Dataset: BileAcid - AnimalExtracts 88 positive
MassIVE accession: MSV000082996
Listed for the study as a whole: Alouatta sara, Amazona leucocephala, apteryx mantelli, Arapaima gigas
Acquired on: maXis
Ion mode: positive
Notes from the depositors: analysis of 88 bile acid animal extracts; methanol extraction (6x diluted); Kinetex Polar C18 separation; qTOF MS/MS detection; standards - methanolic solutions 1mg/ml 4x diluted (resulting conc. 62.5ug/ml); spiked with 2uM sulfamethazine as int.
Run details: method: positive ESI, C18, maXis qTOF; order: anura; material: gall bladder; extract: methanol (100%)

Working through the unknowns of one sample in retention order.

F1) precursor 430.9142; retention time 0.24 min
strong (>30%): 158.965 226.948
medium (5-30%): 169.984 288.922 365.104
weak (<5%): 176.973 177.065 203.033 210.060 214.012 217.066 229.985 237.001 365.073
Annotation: Reads as salt cluster ion (C6O6F9Na4+). Estimated probability 0.95.

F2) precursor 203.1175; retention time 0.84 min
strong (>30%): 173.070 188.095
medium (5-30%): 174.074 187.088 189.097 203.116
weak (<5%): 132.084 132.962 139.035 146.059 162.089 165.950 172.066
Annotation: Ranked ion formulas (unconfirmed): C12H15N2O+, score 0.74. Top candidate: [M+H]+ of C12H14N2O.

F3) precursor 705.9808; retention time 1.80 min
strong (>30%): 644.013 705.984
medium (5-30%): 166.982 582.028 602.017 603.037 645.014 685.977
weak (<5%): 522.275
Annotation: No confident match or formula.

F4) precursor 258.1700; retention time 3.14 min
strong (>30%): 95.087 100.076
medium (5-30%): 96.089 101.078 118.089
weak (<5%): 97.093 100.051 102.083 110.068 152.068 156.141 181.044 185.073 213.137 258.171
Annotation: Best ion formula, uncertain: C13H24NO4+. Estimated probability 0.63.
Annotated peaks: 258.171 precursor | 100.076 C5H10NO+ (loss of C8H14O3)

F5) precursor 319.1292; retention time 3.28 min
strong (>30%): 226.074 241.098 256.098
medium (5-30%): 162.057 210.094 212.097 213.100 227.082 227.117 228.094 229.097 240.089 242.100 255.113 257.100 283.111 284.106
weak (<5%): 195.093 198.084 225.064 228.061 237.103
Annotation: Best ion formula, uncertain: C16H19N2O5+. Another ion of the same compound would help confirm this.

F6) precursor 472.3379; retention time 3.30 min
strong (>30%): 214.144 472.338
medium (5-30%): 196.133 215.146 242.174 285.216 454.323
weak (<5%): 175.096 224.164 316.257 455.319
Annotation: Likely formula C24H45N3O6 ([M+H]+, ion C24H46N3O6+). Estimated probability 0.84.
Annotated peaks: 472.338 precursor | 285.216 C15H29N2O3+ (loss of C9H17NO3) | 214.144 C11H20NO3+ | 196.133 C11H18NO2+ | 175.096 C8H15O4+

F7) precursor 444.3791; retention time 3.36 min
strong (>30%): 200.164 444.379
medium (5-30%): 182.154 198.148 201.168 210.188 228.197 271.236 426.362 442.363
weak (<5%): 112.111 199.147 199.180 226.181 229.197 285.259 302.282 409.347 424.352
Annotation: Ranked ion formulas (unconfirmed): C24H50N3O4+, score 0.24.

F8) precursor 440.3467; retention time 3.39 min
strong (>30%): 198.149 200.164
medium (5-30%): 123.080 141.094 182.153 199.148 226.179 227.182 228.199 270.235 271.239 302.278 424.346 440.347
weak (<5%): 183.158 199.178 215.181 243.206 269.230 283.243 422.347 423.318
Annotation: Low-mass fragments fit 123.080 C8H11O+. Ranked ion formulas (unconfirmed): C24H46N3O4+, score 0.49.

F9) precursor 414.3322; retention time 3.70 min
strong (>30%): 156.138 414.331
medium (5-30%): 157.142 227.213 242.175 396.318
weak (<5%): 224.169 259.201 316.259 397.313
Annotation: Ranked ion formulas (unconfirmed): C22H44N3O4+, score 0.89. Top candidate: [M+H]+ of C22H43N3O4. Under C22H44N3O4+: main product ions: 242.175 C13H24NO3+, 156.138 C9H18NO+.

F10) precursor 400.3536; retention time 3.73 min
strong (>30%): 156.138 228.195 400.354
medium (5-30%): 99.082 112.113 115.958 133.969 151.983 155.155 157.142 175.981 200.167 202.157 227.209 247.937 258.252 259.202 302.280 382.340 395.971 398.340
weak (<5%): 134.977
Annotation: Best ion formula, uncertain: C22H46N3O3+. Estimated probability 0.51.
Annotated peaks: 400.354 precursor | 302.280 C16H36N3O2+ (loss of C6H10O) | 259.202 C13H27N2O3+ (loss of C9H19N) | 228.195 C13H26NO2+ (loss of C9H20N2O) | 156.138 C9H18NO+ | 112.113 C7H14N+

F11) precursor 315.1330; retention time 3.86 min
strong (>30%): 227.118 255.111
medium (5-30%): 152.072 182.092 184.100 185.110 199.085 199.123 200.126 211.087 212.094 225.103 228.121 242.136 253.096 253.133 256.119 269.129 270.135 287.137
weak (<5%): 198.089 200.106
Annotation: Likely formula C17H18N2O4 ([M+H]+, ion C17H19N2O4+). Estimated probability 0.89.
Annotated peaks: 269.129 C16H17N2O2+ (loss of CH2O2) | 253.133 C16H17N2O+ (loss of CH2O3) | 253.096 C15H13N2O2+ (loss of C2H6O2) | 227.118 C14H15N2O+ (loss of C3H4O3) | 212.094 C13H12N2O+• | 211.087 C13H11N2O+ (loss of C4H8O3) | 200.106 C13H14NO+ (loss of C4H5NO3) | 199.123 C13H15N2+ (loss of C4H4O4)

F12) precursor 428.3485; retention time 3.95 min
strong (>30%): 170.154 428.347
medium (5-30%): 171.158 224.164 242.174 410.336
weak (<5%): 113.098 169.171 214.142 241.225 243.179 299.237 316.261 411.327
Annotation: Ranked ion formulas (unconfirmed): C23H46N3O4+, score 0.85. Top candidate: [M+H]+ of C23H45N3O4. Under C23H46N3O4+: main product ions: 410.336 C23H44N3O3+, 299.237 C21H31O+, 242.174 C13H24NO3+, 224.164 C13H22NO2+, 170.154 C10H20NO+.

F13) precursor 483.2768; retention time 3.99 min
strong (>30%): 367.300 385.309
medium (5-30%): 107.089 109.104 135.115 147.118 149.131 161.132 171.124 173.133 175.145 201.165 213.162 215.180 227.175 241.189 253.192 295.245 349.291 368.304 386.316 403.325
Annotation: Low-mass fragments fit 171.124 C7H15N4O+, 161.132 C12H17+.

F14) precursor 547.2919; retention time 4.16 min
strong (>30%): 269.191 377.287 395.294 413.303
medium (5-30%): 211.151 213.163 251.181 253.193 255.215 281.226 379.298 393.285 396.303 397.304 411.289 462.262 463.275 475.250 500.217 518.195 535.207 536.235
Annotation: Best ion formula, uncertain: C27H47O9S+.

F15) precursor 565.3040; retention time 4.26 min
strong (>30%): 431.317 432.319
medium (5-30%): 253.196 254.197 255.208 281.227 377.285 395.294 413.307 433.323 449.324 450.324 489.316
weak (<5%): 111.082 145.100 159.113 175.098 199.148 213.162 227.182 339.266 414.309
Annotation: Likely formula C27H48O10S ([M+H]+, ion C27H49O10S+).

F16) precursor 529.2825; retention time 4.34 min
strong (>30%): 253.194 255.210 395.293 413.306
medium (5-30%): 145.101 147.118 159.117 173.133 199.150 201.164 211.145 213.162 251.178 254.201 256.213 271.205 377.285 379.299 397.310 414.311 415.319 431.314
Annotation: Composition C27H45O8S+; not identified further.

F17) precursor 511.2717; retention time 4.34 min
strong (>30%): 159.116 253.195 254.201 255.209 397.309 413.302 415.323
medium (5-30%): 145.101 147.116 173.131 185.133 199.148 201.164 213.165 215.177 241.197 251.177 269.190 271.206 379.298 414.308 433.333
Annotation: Composition C27H43O7S+; not identified further. Another ion of the same compound would help confirm this.

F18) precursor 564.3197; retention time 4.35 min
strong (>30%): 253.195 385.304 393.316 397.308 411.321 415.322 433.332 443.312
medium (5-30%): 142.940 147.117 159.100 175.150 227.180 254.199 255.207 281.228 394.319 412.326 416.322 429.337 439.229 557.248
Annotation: Composition C27H50NO9S+; not identified further. Another ion of the same compound would help confirm this.

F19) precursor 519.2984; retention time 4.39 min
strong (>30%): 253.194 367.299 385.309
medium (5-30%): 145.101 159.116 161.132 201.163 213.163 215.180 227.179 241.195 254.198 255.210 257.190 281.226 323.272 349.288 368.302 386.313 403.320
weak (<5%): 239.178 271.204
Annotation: Composition C26H47O8S+; not identified further. Some main peaks are unassigned, so the spectrum may be mixed.

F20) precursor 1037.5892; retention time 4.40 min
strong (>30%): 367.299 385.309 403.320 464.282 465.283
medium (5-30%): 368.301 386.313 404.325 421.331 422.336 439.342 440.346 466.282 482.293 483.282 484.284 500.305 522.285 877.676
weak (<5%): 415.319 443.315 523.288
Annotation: Composition C52H93O16S2+; not identified further. Class: Steroids and steroid derivatives. Another ion of the same compound would help confirm this. Estimated probability 0.97.
Annotated peaks: 443.315 C28H43O4+ | 421.331 C26H45O4+ | 415.319 C27H43O3+ | 403.320 C26H43O3+ | 385.309 C26H41O2+ | 367.299 C26H39O+

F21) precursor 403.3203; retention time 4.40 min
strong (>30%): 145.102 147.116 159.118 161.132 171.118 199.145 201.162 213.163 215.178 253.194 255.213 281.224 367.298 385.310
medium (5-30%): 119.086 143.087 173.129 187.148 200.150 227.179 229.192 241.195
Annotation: Composition C26H43O3+; not identified further.

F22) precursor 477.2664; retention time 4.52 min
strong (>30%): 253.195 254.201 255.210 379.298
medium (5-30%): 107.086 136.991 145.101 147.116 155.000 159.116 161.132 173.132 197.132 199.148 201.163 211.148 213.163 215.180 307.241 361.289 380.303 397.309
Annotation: Best ion formula, uncertain: C27H41O5S+. Another ion of the same compound would help confirm this. Estimated probability 0.88.
Annotated peaks: 397.309 C27H41O2+ (loss of SO3) | 379.298 C27H39O+ (loss of H2O4S) | 307.241 C23H31+ (loss of C4H10O5S) | 255.210 C19H27+ | 253.195 C19H25+ | 213.163 C16H21+ | 211.148 C16H19+ | 201.163 C15H21+ | 199.148 C15H19+ | 197.132 C15H17+ | 173.132 C13H17+ | 161.132 C12H17+ | 159.116 C12H15+ | 155.000 C3H7O5S+ | 147.116 C11H15+ | 145.101 C11H13+ | 136.991 C3H5O4S+ | 107.086 C8H11+
